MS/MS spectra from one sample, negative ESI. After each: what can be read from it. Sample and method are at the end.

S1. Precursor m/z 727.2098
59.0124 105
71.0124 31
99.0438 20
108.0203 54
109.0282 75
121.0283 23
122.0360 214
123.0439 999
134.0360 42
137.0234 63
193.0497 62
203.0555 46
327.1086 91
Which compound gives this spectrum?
Fragments with one fitting formula: 122.0360 C5H4N3O-, 108.0203 C4H2N3O-. CE 27.5.

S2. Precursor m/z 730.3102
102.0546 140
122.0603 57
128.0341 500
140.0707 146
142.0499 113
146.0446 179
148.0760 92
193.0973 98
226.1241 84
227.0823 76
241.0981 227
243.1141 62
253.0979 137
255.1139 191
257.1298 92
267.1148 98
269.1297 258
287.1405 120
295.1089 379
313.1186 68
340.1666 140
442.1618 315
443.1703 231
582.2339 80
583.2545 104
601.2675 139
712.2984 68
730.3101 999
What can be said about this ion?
Mass differences fit C5H7NO3 to 601.2675. CE 27.5.

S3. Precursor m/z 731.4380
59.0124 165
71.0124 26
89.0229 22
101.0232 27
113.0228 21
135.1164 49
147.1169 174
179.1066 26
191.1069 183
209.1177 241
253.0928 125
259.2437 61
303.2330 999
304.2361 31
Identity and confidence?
Tentative composition C41H63O11-. Estimated probability 0.51. CE 27.5.
Fragment ions: 303.2330 = C20H31O2-; 259.2437 = C19H31-; 253.0928 = C9H17O8-

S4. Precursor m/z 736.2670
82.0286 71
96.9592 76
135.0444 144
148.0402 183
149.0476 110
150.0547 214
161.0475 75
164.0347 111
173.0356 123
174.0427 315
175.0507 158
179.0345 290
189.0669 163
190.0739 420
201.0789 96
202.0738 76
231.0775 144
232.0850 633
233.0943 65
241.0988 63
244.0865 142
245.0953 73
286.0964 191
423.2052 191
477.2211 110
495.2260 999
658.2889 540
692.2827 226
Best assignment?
Fragments with one fitting formula: 174.0427 C7H4N5O-, 173.0356 C9H5N2O2-, 149.0476 C6H5N4O-. CE 27.5.

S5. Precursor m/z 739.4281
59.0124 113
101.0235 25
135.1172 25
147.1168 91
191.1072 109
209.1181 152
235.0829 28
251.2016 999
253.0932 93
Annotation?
Tentative composition C39H63O13-. Estimated probability 0.59. CE 27.5.
Fragment ions: 253.0932 = C9H17O8-; 251.2016 = C16H27O2-; 209.1181 = C12H17O3-; 191.1072 = C12H15O2-

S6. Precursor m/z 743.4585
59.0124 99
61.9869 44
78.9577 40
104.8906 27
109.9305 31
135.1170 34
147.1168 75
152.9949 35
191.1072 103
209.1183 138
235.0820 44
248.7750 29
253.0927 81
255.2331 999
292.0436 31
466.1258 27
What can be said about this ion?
Tentative composition C39H67O13-. Estimated probability 0.79. CE 27.5.
Fragment ions: 255.2331 = C16H31O2-; 253.0927 = C9H17O8-; 235.0820 = C9H15O7-; 209.1183 = C12H17O3-; 191.1072 = C12H15O2-

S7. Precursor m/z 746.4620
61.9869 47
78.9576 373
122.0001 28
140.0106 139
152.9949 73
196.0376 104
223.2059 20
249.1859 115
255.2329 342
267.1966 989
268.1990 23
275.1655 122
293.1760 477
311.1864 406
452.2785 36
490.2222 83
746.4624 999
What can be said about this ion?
Tentative composition C38H69NO11P-. CE 27.5.
Fragment ions: 746.4624 = C38H69NO11P- precursor; 490.2222 = C22H37NO9P-; 311.1864 = C17H27O5-; 293.1760 = C17H25O4-; 275.1655 = C17H23O3-; 267.1966 = C16H27O3-; 255.2329 = C16H31O2-; 249.1859 = C16H25O2-; 196.0376 = C5H11NO5P-

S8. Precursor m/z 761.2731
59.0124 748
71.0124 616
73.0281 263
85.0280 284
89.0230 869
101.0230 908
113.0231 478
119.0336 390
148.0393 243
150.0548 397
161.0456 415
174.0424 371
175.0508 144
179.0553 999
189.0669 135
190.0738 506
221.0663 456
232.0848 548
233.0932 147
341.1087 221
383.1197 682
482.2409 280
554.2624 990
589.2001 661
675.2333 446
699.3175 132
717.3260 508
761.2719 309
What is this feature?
Fragments with one fitting formula: 174.0424 C7H4N5O-. CE 27.5.

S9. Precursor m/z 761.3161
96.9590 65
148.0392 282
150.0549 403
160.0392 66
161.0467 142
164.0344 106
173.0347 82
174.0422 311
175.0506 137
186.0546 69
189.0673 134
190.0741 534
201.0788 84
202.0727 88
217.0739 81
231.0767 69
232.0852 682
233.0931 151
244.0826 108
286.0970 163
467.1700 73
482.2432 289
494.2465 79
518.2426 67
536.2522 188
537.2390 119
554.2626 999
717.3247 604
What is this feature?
Fragments with one fitting formula: 174.0422 C7H4N5O-. CE 27.5.

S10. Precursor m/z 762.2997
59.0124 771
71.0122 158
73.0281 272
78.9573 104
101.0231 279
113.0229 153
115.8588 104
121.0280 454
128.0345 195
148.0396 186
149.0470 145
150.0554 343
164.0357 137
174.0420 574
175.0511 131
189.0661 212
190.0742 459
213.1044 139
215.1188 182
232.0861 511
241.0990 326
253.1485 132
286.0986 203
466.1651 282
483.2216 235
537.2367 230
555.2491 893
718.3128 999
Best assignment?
Mass differences fit CO2 to 718.3128. Fragments with one fitting formula: 149.0470 C6H5N4O-. CE 27.5.

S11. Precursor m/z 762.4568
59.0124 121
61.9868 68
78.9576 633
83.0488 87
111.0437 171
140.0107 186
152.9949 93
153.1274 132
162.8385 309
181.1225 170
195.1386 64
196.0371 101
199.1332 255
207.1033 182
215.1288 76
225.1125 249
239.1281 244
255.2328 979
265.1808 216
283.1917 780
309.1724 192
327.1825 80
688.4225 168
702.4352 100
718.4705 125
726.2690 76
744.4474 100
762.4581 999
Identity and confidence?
Tentative composition C38H69NO12P-. Estimated probability 0.84. CE 27.5.
Fragment ions: 762.4581 = C38H69NO12P- precursor; 744.4474 = C38H67NO11P-; 702.4352 = C36H65NO10P-; 688.4225 = C35H63NO10P-; 327.1825 = C17H27O6-; 309.1724 = C17H25O5-; 283.1917 = C16H27O4-; 265.1808 = C16H25O3-; 255.2328 = C16H31O2-; 215.1288 = C11H19O4-; 207.1033 = C12H15O3-; 195.1386 = C12H19O2-

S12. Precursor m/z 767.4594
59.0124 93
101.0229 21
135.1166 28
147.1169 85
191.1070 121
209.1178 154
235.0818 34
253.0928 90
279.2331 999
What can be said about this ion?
Tentative composition C41H67O13-. Estimated probability 0.58. CE 27.5.
Fragment ions: 279.2331 = C18H31O2-; 253.0928 = C9H17O8-; 209.1178 = C12H17O3-

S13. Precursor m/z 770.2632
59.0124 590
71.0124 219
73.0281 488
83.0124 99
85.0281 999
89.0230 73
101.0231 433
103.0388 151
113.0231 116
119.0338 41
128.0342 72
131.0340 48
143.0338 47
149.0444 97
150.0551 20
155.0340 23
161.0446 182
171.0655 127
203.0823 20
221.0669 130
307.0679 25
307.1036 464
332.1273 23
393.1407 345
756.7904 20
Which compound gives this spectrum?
Tentative composition C40H42Cl2N7O5-. Estimated probability 0.59. CE 27.5.
Fragment ions: 307.1036 = C18H21Cl2-; 221.0669 = C7H7N7O2-•; 113.0231 = C3H3N3O2-•

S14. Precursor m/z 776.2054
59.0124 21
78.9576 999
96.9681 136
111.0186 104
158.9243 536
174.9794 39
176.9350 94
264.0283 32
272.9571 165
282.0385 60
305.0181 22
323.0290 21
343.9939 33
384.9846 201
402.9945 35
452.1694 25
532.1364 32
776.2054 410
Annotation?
C27H44N3O19P2-; most likely C27H45N3O19P2 as [M-H]-. No structure assigned. CE 27.5.

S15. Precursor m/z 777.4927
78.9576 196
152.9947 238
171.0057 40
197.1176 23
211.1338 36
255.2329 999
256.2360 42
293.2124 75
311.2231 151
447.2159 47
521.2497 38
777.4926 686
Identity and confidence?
Tentative composition C40H74O12P-. CE 27.5.
Fragment ions: 777.4926 = C40H74O12P- precursor; 447.2159 = C21H36O8P-; 311.2231 = C18H31O4-; 293.2124 = C18H29O3-; 255.2329 = C16H31O2-

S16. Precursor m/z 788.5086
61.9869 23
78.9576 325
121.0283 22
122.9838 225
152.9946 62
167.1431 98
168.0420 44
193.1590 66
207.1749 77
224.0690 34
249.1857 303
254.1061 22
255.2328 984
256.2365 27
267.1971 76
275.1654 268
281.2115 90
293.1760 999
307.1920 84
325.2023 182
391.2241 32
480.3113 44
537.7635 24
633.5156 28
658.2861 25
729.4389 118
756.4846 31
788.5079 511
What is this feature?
Tentative composition C41H75NO11P-. CE 27.5.
Fragment ions: 788.5079 = C41H75NO11P- precursor; 480.3113 = C23H47NO7P-; 325.2023 = C18H29O5-; 307.1920 = C18H27O4-; 293.1760 = C17H25O4-; 275.1654 = C17H23O3-; 267.1971 = C16H27O3-; 255.2328 = C16H31O2-; 249.1857 = C16H25O2-; 207.1749 = C14H23O-

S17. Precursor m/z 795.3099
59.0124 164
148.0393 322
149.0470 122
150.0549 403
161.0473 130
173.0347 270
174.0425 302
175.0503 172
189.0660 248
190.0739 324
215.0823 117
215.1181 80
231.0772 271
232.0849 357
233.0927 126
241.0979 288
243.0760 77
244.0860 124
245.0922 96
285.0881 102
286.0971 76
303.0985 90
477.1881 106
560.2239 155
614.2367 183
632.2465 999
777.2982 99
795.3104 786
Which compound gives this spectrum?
Fragments with one fitting formula: 174.0425 C7H4N5O-, 149.0470 C6H5N4O-. CE 27.5.

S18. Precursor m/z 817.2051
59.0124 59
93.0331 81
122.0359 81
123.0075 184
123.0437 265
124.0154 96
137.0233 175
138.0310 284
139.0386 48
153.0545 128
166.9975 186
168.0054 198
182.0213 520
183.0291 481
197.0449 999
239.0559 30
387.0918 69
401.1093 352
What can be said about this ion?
Fragments with one fitting formula: 138.0310 C5H4N3O2-, 122.0359 C5H4N3O-. CE 27.5.

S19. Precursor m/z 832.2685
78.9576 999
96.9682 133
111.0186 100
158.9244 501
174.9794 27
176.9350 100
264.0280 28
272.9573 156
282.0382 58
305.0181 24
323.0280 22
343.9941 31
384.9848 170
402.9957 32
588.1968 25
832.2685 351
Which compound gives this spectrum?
C31H52N3O19P2-; most likely C31H53N3O19P2 as [M-H]-. No structure assigned. CE 27.5.

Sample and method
Source given for the study: Physcomitrium patens
Acquired on: Q Exactive
Data set: Reference metabolome of Physcomitrium patens, several tissues, redundant spectra removed
